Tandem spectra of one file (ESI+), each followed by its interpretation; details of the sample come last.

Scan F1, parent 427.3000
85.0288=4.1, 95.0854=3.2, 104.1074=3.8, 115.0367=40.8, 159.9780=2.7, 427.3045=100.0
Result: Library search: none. No confident formula. Fragments with one fitting formula: 104.1074 C5H14NO+, 95.0854 C7H11+, 85.0288 C4H5O2+. Eluted at 379 s.

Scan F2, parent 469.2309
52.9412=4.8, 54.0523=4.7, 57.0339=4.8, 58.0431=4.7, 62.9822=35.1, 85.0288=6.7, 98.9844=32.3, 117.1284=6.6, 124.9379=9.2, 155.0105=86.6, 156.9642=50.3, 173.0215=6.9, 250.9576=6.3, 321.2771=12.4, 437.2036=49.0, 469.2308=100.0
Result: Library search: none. No confident formula. Fragments with one fitting formula: 85.0288 C4H5O2+, 57.0339 C3H5O+. Eluted at 450 s.

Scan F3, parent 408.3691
57.0704=5.4 "C4H9+", 59.0497=5.8 "C3H7O+", 89.0598=80.6, 107.0701=6.0 "C4H11O3+", 112.9998=54.8, 133.0865=48.8, 169.0265=100.0, 170.0300=5.0, 177.1121=8.6, 195.1231=99.8 "C8H19O5+", 200.0542=5.1, 283.2689=5.9, 332.6712=5.1
Result: Ion formula probably C22H50NO5+. Likely class: Organooxygen compounds. Estimated probability 0.66. Eluted at 471 s.
Possible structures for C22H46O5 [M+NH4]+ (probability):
  2-[2-[2-(2-tetradecoxyethoxy)ethoxy]ethoxy]ethanol, CCCCCCCCCCCCCCOCCOCCOCCOCCO 28%
  CCCCCCCCCCCCC(C)OCCOCCOCCOCCO (in silico) 3%
  something else 69%

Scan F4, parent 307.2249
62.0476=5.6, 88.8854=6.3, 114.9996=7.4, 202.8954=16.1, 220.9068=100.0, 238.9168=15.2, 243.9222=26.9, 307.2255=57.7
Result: Ion formula probably C17H32NaO3+. Another ion of the same compound would help confirm this. Much of the strong signal is not assigned to this ion. Eluted at 445 s.

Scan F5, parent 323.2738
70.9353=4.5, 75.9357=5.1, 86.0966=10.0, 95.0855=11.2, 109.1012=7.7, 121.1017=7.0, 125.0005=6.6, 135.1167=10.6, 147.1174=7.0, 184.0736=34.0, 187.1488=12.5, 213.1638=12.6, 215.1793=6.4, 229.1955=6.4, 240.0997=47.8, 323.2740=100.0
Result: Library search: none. No confident formula. Fragments with one fitting formula: 147.1174 C11H15+, 135.1167 C10H15+, 121.1017 C9H13+, 109.1012 C8H13+, 95.0855 C7H11+, 86.0966 C5H12N+. Eluted at 404 s.

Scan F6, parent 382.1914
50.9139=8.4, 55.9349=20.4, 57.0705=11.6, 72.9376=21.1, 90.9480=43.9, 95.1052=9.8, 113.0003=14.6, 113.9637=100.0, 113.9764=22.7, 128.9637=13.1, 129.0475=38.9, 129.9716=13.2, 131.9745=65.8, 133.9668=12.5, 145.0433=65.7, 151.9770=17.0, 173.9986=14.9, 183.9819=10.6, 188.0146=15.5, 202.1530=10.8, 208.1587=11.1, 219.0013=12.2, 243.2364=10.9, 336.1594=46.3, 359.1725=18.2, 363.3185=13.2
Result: Probably not a sample metabolite as such: iron adduct ion, FeC18H34N2O3+. Estimated probability 0.76. Eluted at 454 s.

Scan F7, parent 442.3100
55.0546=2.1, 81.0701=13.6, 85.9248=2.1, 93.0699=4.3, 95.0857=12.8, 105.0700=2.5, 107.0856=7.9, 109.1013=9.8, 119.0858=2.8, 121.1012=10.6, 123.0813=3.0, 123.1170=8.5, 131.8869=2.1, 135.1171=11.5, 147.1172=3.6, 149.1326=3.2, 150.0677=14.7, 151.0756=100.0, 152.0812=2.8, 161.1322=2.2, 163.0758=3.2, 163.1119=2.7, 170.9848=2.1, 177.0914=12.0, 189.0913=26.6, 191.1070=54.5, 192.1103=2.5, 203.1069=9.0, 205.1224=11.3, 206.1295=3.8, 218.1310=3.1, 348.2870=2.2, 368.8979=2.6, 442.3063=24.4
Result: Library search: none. Ranked ion formulas (unconfirmed): C23H44N3O3S+, score 0.31. Fragments with one fitting formula: 135.1171 C10H15+, 123.1170 C9H15+, 121.1012 C9H13+, 109.1013 C8H13+, 107.0856 C8H11+, 95.0857 C7H11+, 81.0701 C6H9+. Eluted at 457 s.

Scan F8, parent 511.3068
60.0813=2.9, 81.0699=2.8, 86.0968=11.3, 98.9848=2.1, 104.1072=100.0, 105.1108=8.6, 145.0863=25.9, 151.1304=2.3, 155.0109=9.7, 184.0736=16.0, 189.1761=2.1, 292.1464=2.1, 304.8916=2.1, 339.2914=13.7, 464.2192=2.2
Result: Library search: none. No confident formula. Fragments with one fitting formula: 145.0863 C7H13O3+, 104.1072 C5H14NO+, 86.0968 C5H12N+. Eluted at 429 s.

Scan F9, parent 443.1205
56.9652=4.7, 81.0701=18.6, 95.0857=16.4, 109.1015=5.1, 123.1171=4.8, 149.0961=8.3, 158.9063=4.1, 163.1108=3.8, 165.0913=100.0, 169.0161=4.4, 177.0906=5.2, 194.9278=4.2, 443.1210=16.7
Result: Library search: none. Ranked ion formulas (unconfirmed): C20H19N4O8+, score 0.34; C21H23N4O3S2+, score 0.12. Fragments with one fitting formula: 109.1015 C8H13+, 95.0857 C7H11+, 81.0701 C6H9+. Eluted at 470 s.

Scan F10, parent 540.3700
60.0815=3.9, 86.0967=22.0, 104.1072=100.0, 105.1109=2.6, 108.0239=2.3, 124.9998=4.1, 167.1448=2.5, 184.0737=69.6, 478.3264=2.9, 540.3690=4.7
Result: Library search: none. Ranked ion formulas (unconfirmed): C33H50NO5+, score 0.23. Fragments with one fitting formula: 104.1072 C5H14NO+, 86.0967 C5H12N+. Eluted at 381 s.

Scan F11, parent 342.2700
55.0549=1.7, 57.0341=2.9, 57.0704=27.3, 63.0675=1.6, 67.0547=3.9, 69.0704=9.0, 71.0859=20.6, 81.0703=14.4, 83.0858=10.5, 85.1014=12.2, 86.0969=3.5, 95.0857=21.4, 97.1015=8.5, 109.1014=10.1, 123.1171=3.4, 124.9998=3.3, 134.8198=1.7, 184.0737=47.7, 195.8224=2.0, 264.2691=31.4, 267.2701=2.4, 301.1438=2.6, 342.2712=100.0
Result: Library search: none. No confident formula. Fragments with one fitting formula: 123.1171 C9H15+, 109.1014 C8H13+, 97.1015 C7H13+, 95.0857 C7H11+, 86.0969 C5H12N+, 85.1014 C6H13+, 83.0858 C6H11+, 81.0703 C6H9+, 71.0859 C5H11+, 69.0704 C5H9+, 67.0547 C5H7+, 57.0704 C4H9+, 57.0341 C3H5O+. Eluted at 421 s.

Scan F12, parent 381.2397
57.0339=14.9 "C3H5O+", 57.0703=5.9 "C4H9+", 69.0702=10.6 "C5H9+", 70.9762=2.4, 71.0859=6.1 "C5H11+", 81.0702=4.7 "C6H9+", 83.0857=12.3 "C6H11+", 95.0140=2.4, 97.1016=13.6 "C7H13+", 109.1012=2.5, 111.1170=4.8 "C8H15+", 113.0000=78.0, 120.0659=4.9, 124.0469=2.6, 125.1324=2.9, 131.0007=2.7, 169.0263=100.0 "C9H6NaO2+", 189.0053=14.2, 203.0212=3.2, 213.0421=3.1, 321.2100=30.1, 322.2135=10.6, 339.1844=7.5, 339.2210=73.9, 340.2250=27.8, 357.2324=31.4, 358.2368=12.2
Result: Ion formula probably C23H34NaO3+. Another ion of the same compound would help confirm this. Estimated probability 0.62. Eluted at 417 s.

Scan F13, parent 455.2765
57.0340=5.1 "C3H5O+", 57.0704=3.9, 69.0704=5.5 "C5H9+", 83.0858=4.8 "C6H11+", 85.1016=2.0, 95.0857=4.0, 97.1013=6.1 "C7H13+", 98.9843=37.3 "H4O4P+", 111.1170=2.1, 155.0107=100.0 "C3H8O5P+", 173.0214=12.8 "C3H10O6P+", 229.0479=9.9 "C6H14O7P+", 313.2738=4.9 "C19H37O3+ loss of C2H7O5P"
Result: A weak lead: LPG O-15:1, C21H43O8P, [M+H]+. Estimated probability 0.51. Eluted at 384 s.

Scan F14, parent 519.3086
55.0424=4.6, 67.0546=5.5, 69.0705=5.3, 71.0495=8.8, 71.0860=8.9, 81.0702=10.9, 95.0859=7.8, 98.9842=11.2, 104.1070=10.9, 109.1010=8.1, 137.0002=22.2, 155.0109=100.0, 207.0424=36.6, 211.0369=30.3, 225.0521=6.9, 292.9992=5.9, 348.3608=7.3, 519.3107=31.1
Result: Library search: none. No confident formula. Fragments with one fitting formula: 109.1010 C8H13+, 104.1070 C5H14NO+, 95.0859 C7H11+, 81.0702 C6H9+, 71.0860 C5H11+, 71.0495 C4H7O+, 69.0705 C5H9+, 67.0546 C5H7+. Eluted at 467 s.

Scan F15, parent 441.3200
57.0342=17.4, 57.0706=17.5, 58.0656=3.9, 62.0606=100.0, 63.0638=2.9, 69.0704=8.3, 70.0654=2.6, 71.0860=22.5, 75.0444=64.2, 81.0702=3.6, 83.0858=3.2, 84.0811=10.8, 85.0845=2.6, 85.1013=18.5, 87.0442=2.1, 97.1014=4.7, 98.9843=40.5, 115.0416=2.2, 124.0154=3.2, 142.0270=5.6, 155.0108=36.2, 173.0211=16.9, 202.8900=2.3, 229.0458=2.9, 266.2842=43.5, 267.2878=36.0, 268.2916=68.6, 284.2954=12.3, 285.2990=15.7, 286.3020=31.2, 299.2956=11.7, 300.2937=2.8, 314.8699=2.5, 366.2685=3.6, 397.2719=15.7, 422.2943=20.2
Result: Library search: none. No confident formula. Fragments with one fitting formula: 85.1013 C6H13+, 84.0811 C5H10N+, 75.0444 C3H7O2+, 71.0860 C5H11+, 69.0704 C5H9+, 62.0606 C2H8NO+, 57.0706 C4H9+, 57.0342 C3H5O+. Eluted at 380 s.

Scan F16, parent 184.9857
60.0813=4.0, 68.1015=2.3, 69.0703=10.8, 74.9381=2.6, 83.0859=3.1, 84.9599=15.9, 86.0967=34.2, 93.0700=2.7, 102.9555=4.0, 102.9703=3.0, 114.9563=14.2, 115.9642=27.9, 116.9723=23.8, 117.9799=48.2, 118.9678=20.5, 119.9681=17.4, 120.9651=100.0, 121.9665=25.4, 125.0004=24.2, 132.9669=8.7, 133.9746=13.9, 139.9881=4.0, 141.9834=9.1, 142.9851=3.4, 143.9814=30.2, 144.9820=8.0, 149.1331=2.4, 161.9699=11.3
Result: Reads as inorganic or metal-containing ion. Estimated probability 0.80. Eluted at 422 s.

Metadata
Sample origin: Mus musculus
Instrument: Q Exactive
Extract: methanol-water (1:1)
Method: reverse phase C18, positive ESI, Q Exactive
Project: ABX 3D Mouse Plates 1-16
